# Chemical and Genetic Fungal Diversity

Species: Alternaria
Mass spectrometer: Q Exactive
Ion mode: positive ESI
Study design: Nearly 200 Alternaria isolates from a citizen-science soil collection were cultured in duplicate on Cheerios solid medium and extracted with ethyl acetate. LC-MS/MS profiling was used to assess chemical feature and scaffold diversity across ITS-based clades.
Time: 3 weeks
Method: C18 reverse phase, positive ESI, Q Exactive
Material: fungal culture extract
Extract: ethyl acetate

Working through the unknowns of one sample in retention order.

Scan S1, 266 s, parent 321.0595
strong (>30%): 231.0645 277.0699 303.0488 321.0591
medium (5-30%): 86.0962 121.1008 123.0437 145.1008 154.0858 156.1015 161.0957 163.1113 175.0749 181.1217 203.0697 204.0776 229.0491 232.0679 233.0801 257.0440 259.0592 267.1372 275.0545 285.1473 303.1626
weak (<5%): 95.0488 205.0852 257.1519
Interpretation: Tentatively alternarian acid, COc1cc(O)c(C(=O)O)c(-c2c(C)cc(C(=O)O)oc2=O)c1 or a related isomer (C15H12O8, [M+H]+).
Possible structures for C15H12O8 [M+H]+ (probability): alternarian acid, COc1cc(O)c(C(=O)O)c(-c2c(C)cc(C(=O)O)oc2=O)c1: 0.09 | Alternatain B, COc1cc(O)c(C(=O)O)c(-c2cc(=O)oc(C(=O)O)c2C)c1: 0.05 | other: 0.86
Peak assignments: 95.0488 C6H7O+ | 123.0437 C7H7O2+ | 175.0749 C11H11O2+ | 203.0697 C12H11O3+ | 205.0852 C12H13O3+ | 229.0491 C13H9O4+ | 231.0645 C13H11O4+ | 233.0801 C13H13O4+ | 257.0440 C14H9O5+ | 259.0592 C14H11O5+ | 275.0545 C14H11O6+ | 277.0699 C14H13O6+ | 303.0488 C15H11O7+ | 321.0591 C15H13O8+ precursor

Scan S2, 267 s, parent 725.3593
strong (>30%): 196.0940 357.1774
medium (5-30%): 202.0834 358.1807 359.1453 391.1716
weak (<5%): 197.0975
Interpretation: Best ion formula, uncertain: C33H57O17+. This ion alone may not settle the call.

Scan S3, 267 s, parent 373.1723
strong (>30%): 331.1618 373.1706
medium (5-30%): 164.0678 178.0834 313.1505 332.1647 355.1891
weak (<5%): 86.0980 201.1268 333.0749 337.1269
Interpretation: Best ion formula, uncertain: C18H26N2NaO5+.
Possible structures for C18H26N2O5 [M+Na]+ (probability): COC(=O)C(Cc1ccc(O)cc1)NC(=O)C(CC(C)C)NC(C)=O: 0.06 | COc1ccc(N(CCC(=O)NCC2CCCO2)C(C)=O)c(OC)c1: 0.05 | COc1ccc(N(CCNC(=O)C2CCOCC2)C(C)=O)c(OC)c1: 0.04 | other: 0.85
Peak assignments: 164.0678 C7H11NNaO2+ | 178.0834 C8H13NNaO2+ | 201.1268 C14H17O+ | 313.1505 C16H22N2NaO3+ | 331.1618 C16H24N2NaO4+ | 373.1706 C18H26N2NaO5+ precursor

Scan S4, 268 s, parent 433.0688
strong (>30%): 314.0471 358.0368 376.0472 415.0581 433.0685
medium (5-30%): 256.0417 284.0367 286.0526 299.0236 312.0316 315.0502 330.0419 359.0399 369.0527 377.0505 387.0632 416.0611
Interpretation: Probably not a sample metabolite as such: iron adduct ion, FeC18H21N2O7+.

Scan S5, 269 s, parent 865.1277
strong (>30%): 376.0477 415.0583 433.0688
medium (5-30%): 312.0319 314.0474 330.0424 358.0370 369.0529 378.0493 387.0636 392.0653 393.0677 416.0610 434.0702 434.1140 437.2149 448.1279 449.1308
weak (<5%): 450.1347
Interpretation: Best ion formula, uncertain: C38H33N4O16S2+.

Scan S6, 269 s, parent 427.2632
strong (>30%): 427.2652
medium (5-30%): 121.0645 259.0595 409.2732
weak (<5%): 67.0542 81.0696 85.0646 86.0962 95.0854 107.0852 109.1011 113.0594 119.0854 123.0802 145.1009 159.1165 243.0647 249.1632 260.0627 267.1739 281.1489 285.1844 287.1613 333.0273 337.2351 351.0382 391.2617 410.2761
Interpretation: Small ions: 159.1165 C12H15+, 145.1009 C11H13+, 123.0802 C8H11O+, 121.0645 C8H9O+, 119.0854 C9H11+, 113.0594 C6H9O2+, 109.1011 C8H13+, 107.0852 C8H11+, 95.0854 C7H11+, 86.0962 C5H12N+, 85.0646 C5H9O+, 81.0696 C6H9+, 67.0542 C5H7+. Commonly read as 86.0962 (leucine or isoleucine immonium), though other structures fit. No confident formula. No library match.

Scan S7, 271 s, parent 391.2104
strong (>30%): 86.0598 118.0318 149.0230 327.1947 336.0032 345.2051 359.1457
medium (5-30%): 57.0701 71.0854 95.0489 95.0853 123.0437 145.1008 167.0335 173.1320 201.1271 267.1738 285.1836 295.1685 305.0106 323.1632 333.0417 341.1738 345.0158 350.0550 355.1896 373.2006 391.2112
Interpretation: Ion C22H31O6+, likely [M+H]+ of C22H30O6; structure open.
Possible structures for C22H30O6 [M+H]+ (probability): Longikaurin C, C=C1C(=O)C23CC1CCC2C12CCCC(C)(COC(C)=O)C1C(O)C3(O)OC2: 0.10 | other: 0.90
Peak assignments: 57.0701 C4H9+ | 71.0854 C5H11+ | 95.0489 C6H7O+ | 95.0853 C7H11+ | 123.0437 C7H7O2+ | 145.1008 C11H13+ | 149.0230 C8H5O3+ | 167.0335 C8H7O4+ | 173.1320 C13H17+ | 201.1271 C14H17O+ | 267.1738 C19H23O+ | 285.1836 C19H25O2+ | 295.1685 C20H23O2+ | 323.1632 C21H23O3+ | 327.1947 C21H27O3+ | 341.1738 C21H25O4+ | 345.2051 C21H29O4+ | 355.1896 C22H27O4+ | 373.2006 C22H29O5+ | 391.2112 C22H31O6+ precursor

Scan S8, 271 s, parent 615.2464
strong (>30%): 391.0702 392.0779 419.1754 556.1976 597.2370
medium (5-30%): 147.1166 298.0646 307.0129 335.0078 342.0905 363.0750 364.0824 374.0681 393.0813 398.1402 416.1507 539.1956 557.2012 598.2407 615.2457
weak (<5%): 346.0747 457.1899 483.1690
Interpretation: Neutral losses: H2O to 597.2370. Tentative formulas, best first: C38H35N2O6+, score 0.51; C30H39N4O8S+, score 0.25. The first would be C38H34N2O6 as [M+H]+. Assuming C38H35N2O6+: fragments: 597.2370 C38H33N2O5+, 539.1956 C35H27N2O4+, 483.1690 C32H23N2O3+, 457.1899 C31H25N2O2+, 419.1754 C28H23N2O2+, 147.1166 C11H15+. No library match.

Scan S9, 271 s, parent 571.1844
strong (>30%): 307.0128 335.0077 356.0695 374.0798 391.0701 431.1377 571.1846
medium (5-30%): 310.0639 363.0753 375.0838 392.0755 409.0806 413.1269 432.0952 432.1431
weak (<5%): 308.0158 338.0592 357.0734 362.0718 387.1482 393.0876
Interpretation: Tentative formulas, best first: C27H31N4O8S+, score 0.17. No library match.

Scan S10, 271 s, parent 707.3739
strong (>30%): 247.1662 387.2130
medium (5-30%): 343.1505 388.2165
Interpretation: Tentative formulas, best first: C39H56NaO10+, score 0.41. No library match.

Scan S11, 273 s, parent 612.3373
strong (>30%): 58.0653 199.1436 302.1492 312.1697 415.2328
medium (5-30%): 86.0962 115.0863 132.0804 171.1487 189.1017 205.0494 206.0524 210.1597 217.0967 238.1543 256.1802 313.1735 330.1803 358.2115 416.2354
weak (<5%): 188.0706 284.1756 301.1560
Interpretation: Small ions: 171.1487 C9H19N2O+, 132.0804 C9H10N+, 115.0863 C5H11N2O+, 86.0962 C5H12N+, 58.0653 C3H8N+. Tentative formulas, best first: C32H46N5O7+, score 0.24. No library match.

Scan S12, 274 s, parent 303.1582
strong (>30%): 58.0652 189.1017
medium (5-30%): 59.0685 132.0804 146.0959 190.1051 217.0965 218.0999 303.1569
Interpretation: Ion formula C18H23O4+; adduct and structure open. This scan alone may not settle the call. Much of the strong signal is not assigned to this ion.

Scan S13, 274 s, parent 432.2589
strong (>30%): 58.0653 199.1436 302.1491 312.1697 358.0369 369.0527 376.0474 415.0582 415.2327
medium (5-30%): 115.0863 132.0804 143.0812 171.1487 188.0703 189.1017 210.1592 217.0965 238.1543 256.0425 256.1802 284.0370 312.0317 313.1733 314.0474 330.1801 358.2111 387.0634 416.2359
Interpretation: Tentatively Tentoxin, CC(C)CC1NC(=O)C(C)N(C)C(=O)CNC(=O)C(=Cc2ccccc2)N(C)C1=O or a related isomer (C22H30N4O4, [M+NH4]+).
Possible structures for C22H30N4O4 [M+NH4]+ (probability): Tentoxin, CC(C)CC1NC(=O)C(C)N(C)C(=O)CNC(=O)C(=Cc2ccccc2)N(C)C1=O: 0.66 | other: 0.34
Peak assignments: 58.0653 C3H8N+ | 115.0863 C5H11N2O+ | 132.0804 C9H10N+ | 143.0812 C6H11N2O2+ | 171.1487 C9H19N2O+ | 188.0703 C11H10NO2+ | 189.1017 C11H13N2O+ | 199.1436 C10H19N2O2+ | 210.1592 C11H20N3O+ | 217.0965 C12H13N2O2+ | 238.1543 C12H20N3O2+ | 256.1802 C16H22N3+ | 302.1491 C16H20N3O3+ | 312.1697 C18H22N3O2+ | 330.1801 C18H24N3O3+ | 358.2111 C20H28N3O3+ | 415.2327 C22H31N4O4+

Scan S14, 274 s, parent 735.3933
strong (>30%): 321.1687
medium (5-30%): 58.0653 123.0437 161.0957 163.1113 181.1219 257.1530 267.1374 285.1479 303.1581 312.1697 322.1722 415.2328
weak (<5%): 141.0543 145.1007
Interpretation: Small ions: 163.1113 C11H15O+, 123.0437 C7H7O2+, 58.0653 C3H8N+. No confident formula. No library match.

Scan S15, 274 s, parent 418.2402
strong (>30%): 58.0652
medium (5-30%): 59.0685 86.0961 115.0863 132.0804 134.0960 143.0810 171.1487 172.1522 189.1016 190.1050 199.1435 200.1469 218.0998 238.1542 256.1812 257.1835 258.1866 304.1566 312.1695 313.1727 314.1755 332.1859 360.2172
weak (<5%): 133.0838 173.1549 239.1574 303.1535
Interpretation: Small ions: 171.1487 C9H19N2O+, 143.0810 C6H11N2O2+, 134.0960 C9H12N+, 132.0804 C9H10N+, 115.0863 C5H11N2O+, 86.0961 C5H12N+, 58.0652 C3H8N+. No confident formula. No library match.

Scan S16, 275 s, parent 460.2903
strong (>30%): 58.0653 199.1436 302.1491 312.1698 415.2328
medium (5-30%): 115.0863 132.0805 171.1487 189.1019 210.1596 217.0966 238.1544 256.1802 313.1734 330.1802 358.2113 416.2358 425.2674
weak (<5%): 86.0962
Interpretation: Neutral losses: C2H7N to 415.2328. Small ions: 171.1487 C9H19N2O+, 132.0805 C9H10N+, 115.0863 C5H11N2O+, 58.0653 C3H8N+. Tentative formulas, best first: C24H38N5O4+, score 0.19. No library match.

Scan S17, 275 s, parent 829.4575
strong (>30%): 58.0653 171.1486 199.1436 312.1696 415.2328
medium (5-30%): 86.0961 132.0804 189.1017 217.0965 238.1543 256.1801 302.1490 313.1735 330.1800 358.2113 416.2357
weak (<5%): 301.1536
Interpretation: Best ion formula, uncertain: C44H61N8O8+.
Peak assignments: 58.0653 C3H8N+ | 86.0961 C5H12N+ | 132.0804 C9H10N+ | 171.1486 C9H19N2O+ | 189.1017 C11H13N2O+ | 199.1436 C10H19N2O2+ | 217.0965 C12H13N2O2+ | 238.1543 C12H20N3O2+ | 256.1801 C16H22N3+ | 301.1536 C17H21N2O3+ | 302.1490 C16H20N3O3+ | 312.1696 C18H22N3O2+ | 330.1800 C18H24N3O3+ | 358.2113 C20H28N3O3+

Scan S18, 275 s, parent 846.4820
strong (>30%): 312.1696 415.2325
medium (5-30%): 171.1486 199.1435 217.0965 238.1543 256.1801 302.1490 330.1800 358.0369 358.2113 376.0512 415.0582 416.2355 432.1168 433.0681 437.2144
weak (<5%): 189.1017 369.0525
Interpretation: Likely Tentoxin, CC(C)CC1NC(=O)C(C)N(C)C(=O)CNC(=O)C(=Cc2ccccc2)N(C)C1=O or a close isomer (C22H30N4O4, [2M+NH4]+). This ion alone may not settle the call.
Peak assignments: 171.1486 C9H19N2O+ | 189.1017 C11H13N2O+ | 199.1435 C10H19N2O2+ | 217.0965 C12H13N2O2+ | 238.1543 C12H20N3O2+ | 256.1801 C16H22N3+ | 302.1490 C16H20N3O3+ | 312.1696 C18H22N3O2+ | 330.1800 C18H24N3O3+ | 358.2113 C20H28N3O3+ | 369.0525 C10H9N8O8+ | 376.0512 C14H10N5O8+ | 437.2144 C19H29N6O6+

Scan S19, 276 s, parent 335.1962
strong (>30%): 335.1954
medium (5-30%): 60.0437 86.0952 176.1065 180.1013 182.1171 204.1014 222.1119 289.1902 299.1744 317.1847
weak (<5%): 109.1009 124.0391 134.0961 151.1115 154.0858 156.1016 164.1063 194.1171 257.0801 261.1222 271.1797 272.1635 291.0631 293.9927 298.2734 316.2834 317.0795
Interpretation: Ion C18H27N2O4+, likely [M+H]+ of C18H26N2O4; structure open. Likely class: Carboxylic acids and derivatives. This scan alone may not settle the call.
Possible structures for C18H26N2O4 [M+H]+ (probability): Simplicilliumtide H, CCC(C)C(NC(C)=O)C(=O)N(C)C(Cc1ccccc1)C(=O)O: 0.22 | CC(=O)NC(CC(C)C)C(=O)N(C)C(Cc1ccccc1)C(=O)O (in silico): 0.06 | other: 0.72
Peak assignments: 60.0437 C2H6NO+ | 86.0952 C5H12N+ | 109.1009 C8H13+ | 124.0391 C6H6NO2+ | 134.0961 C9H12N+ | 151.1115 C10H15O+ | 154.0858 C8H12NO2+ | 156.1016 C8H14NO2+ | 164.1063 C10H14NO+ | 176.1065 C11H14NO+ | 180.1013 C10H14NO2+ | 182.1171 C10H16NO2+ | 194.1171 C11H16NO2+ | 204.1014 C12H14NO2+ | 222.1119 C12H16NO3+ | 261.1222 C14H17N2O3+ | 271.1797 C17H23N2O+ | 272.1635 C17H22NO2+ | 289.1902 C17H25N2O2+ | 299.1744 C18H23N2O2+ | 317.1847 C18H25N2O3+ | 335.1954 C18H27N2O4+ precursor
